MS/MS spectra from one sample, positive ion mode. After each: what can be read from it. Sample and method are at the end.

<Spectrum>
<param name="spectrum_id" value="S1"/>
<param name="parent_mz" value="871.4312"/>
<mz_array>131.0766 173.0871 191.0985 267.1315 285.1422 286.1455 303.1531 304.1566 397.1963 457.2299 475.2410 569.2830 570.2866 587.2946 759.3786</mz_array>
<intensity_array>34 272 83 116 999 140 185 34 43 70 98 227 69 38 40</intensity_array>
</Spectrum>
C39H63N6O16+; most likely C39H62N6O16 as [M+H]+. No structure assigned. RT = 322 s.
Candidates for C39H62N6O16 [M+H]+, with the chance of each: 0.18 CC(=O)NC(CCCN(O)C(=O)C=C(C)CCOC(=O)C(CCCN(O)C(=O)C=C(C)CCOC(=O)C(CCCN(O)C(=O)C=C(C)CCO)NC(C)=O)NC(C)=O)C(=O)O (in silico); 0.82 other

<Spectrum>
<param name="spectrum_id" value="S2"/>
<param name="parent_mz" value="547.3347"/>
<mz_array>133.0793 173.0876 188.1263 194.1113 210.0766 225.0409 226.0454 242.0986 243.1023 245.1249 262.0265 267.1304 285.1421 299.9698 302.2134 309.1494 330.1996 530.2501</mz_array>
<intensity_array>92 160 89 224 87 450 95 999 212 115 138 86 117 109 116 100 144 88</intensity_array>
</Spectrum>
Tentative composition C24H51O13+. Another ion of the same compound would help confirm this. RT = 286 s

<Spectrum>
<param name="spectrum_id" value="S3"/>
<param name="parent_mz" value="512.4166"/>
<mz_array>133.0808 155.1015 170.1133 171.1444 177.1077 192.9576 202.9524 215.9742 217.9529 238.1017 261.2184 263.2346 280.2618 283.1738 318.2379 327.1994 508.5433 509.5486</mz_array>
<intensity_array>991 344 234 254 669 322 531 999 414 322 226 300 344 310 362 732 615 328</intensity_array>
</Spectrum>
C26H58NO8+; most likely C26H54O8 as [M+NH4]+. No structure assigned. Some main peaks are unassigned, so the spectrum may be mixed. RT = 586 s

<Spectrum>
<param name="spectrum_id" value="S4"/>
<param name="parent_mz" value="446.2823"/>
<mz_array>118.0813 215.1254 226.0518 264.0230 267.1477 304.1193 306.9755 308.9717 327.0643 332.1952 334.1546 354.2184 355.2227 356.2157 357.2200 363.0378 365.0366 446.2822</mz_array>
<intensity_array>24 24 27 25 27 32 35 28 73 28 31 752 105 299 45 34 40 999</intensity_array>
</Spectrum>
Tentative composition C27H41ClNO2+. RT = 508 s

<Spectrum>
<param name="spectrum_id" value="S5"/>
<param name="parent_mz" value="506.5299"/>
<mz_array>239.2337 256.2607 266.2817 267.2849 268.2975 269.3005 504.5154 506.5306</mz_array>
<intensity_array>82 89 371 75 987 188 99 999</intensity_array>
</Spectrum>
Tentative composition C34H68NO+. RT = 659 s

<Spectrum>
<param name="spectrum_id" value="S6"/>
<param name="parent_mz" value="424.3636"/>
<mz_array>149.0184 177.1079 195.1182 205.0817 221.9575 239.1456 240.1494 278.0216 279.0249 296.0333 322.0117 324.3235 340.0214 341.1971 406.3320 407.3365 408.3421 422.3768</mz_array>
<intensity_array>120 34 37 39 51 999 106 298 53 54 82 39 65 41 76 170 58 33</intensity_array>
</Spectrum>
Tentative composition C22H50NO6+. Some main peaks are unassigned, so the spectrum may be mixed. RT = 593 s

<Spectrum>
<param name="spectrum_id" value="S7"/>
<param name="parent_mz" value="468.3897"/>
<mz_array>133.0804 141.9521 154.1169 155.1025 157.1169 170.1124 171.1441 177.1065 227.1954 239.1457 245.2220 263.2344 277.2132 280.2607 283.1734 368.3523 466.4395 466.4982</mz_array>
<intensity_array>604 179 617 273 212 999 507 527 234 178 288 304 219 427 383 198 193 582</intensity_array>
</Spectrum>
Tentative composition C24H54NO7+. A better scan would help confirm this. RT = 627 s

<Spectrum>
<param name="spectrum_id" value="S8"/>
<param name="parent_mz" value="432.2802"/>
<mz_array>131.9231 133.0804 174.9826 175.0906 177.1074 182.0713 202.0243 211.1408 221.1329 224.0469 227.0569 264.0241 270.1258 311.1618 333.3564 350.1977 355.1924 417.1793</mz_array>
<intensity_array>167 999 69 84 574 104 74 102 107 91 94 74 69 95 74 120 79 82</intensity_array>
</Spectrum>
Tentative composition C18H42NO10+. A better scan would help confirm this. Some main peaks are unassigned, so the spectrum may be mixed. RT = 240 s

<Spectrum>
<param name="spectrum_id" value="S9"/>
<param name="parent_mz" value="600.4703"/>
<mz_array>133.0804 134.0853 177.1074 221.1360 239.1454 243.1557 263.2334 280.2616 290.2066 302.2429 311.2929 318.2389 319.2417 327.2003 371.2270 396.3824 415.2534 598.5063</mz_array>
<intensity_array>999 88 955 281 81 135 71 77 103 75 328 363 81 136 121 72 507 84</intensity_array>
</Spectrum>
Ion formula C30H66NO10+; adduct and structure open. A better scan would help confirm this. Some main peaks are unassigned, so the spectrum may be mixed. RT = 608 s

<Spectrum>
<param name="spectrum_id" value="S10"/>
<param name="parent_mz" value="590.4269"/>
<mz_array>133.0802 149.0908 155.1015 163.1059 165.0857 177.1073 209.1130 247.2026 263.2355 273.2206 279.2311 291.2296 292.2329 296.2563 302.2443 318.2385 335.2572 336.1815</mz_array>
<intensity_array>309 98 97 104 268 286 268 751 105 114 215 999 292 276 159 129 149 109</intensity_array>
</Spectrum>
Tentative composition C31H60NO9+. RT = 602 s

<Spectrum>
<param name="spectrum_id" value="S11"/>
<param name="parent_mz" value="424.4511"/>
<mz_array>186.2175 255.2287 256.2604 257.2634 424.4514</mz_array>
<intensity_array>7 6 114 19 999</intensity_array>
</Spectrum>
Ion formula C28H58NO+; adduct and structure open. RT = 660 s

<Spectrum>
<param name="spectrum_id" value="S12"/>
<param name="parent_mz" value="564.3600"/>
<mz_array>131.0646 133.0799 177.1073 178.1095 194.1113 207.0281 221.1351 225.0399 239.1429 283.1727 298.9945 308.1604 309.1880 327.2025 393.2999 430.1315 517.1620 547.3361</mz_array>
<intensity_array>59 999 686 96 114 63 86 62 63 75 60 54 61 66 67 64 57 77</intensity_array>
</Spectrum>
Tentative composition C24H54NO13+. A better scan would help confirm this. Some main peaks are unassigned, so the spectrum may be mixed. RT = 284 s

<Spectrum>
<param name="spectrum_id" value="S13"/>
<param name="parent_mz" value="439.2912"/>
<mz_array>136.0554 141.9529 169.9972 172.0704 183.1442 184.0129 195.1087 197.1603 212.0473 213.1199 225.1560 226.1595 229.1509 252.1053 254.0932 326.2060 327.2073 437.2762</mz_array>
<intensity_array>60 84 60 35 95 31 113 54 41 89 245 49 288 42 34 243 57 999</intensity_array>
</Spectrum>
Tentative composition C22H39N4O5+. A better scan would help confirm this. RT = 278 s

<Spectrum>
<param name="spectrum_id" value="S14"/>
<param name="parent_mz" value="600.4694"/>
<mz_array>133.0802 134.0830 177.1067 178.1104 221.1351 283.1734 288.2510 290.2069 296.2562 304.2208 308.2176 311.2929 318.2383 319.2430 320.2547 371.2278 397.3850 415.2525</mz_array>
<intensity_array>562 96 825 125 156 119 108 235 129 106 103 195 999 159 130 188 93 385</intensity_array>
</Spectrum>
Tentative composition C30H66NO10+. RT = 581 s

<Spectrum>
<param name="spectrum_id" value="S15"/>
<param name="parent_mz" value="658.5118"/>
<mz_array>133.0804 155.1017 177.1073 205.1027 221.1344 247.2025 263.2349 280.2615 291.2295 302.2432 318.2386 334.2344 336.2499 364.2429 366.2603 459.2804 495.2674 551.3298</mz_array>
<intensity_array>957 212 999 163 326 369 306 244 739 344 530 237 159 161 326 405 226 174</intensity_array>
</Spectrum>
Tentative composition C33H72NO11+. The call may need more than this one scan. RT = 636 s

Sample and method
Sample origin: Aspergillus nidulans
Acquired on: impact II
Method: Bruker impact II
Medium: EG:JM
Strain: FGSC A4
Data set: Aspergillus nidulans FGSC A4 in different media
